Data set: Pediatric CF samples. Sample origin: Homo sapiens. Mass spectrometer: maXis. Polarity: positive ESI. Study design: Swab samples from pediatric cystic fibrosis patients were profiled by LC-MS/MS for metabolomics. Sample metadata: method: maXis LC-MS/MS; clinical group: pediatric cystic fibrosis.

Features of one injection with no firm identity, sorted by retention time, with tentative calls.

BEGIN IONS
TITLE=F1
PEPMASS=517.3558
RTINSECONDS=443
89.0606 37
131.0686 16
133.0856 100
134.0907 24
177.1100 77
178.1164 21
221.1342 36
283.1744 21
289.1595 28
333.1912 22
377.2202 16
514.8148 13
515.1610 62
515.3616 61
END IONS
Low-mass fragments fit 133.0856 C6H13O3+. Commonly read as 133.0856 (polyethylene glycol unit), though other structures fit.

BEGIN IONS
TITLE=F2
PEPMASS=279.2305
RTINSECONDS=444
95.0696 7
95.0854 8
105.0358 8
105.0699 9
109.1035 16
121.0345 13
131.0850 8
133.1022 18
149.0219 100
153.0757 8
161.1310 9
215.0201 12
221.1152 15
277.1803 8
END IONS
Tentative composition C18H31O2+. Much of the strong signal is not assigned to this ion.

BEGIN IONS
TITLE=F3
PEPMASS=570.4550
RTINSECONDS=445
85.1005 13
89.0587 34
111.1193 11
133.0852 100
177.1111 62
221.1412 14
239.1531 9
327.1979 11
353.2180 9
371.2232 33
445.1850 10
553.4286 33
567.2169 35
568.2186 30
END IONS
[M+NH4]+ of C29H60O9; a weak lead is CCCCCCCCCCCCCOCCOCCOCCOCCOCCOCCOCCOCCO or something close to it. Confidence 0.50.
Peak formulas, by exact mass: 553.4286 C29H61O9+ loss of NH3 | 221.1412 C13H19NO2+• | 177.1111 C8H17O4+ | 133.0852 C6H13O3+ | 89.0587 C4H9O2+ | 85.1005 C6H13+
Possible structures for C29H60O9 [M+NH4]+ (probability): CCCCCCCCCCCCCOCCOCCOCCOCCOCCOCCOCCOCCO (0.41) | CC(C)CCCCCCCCCCOCCOCCOCCOCCOCCOCCOCCOCCO (0.05) | none of these (0.54)

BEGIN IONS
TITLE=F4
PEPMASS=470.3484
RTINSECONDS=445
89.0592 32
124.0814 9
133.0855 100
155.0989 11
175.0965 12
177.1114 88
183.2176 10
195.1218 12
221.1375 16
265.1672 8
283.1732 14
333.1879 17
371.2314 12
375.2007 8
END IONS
Low-mass fragments fit 133.0855 C6H13O3+, 89.0592 C4H9O2+. Commonly read as 133.0855 (polyethylene glycol unit), 89.0592 (polyethylene glycol unit), though other structures fit. Ranked ion formulas (unconfirmed): C26H48NO6+ (53% of fragment height).

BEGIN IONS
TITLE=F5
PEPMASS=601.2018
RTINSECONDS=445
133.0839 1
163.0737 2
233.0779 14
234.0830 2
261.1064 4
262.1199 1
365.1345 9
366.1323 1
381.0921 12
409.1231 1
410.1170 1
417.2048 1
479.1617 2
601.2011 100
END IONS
Tentative composition C32H34NaO10+. A better scan would help confirm this. Confidence 0.81.
Peak formulas, by exact mass: 601.2011 precursor | 417.2048 C27H29O4+ | 409.1231 C21H22NaO7+ | 381.0921 C19H18NaO7+ | 365.1345 C20H22NaO5+ | 233.0779 C11H14NaO4+

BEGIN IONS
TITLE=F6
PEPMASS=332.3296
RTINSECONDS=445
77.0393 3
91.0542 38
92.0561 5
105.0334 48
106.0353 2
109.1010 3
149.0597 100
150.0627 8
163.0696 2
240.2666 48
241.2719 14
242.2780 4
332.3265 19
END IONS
Tentative composition C23H42N+. A better scan would help confirm this. Much of the strong signal is not assigned to this ion.

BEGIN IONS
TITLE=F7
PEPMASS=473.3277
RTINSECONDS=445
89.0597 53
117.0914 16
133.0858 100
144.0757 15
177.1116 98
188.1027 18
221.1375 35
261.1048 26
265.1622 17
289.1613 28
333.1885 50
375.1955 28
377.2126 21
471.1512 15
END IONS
Low-mass fragments fit 144.0757 C5H10N3O2+, 133.0858 C6H13O3+, 117.0914 C6H13O2+, 89.0597 C4H9O2+. Commonly read as 133.0858 (polyethylene glycol unit), 89.0597 (polyethylene glycol unit), though other structures fit.

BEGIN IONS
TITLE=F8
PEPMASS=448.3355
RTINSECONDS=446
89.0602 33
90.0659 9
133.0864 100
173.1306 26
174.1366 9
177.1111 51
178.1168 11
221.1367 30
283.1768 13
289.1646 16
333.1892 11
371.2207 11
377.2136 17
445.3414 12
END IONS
Low-mass fragments fit 89.0602 C4H9O2+. Commonly read as 89.0602 (polyethylene glycol unit), though other structures fit.
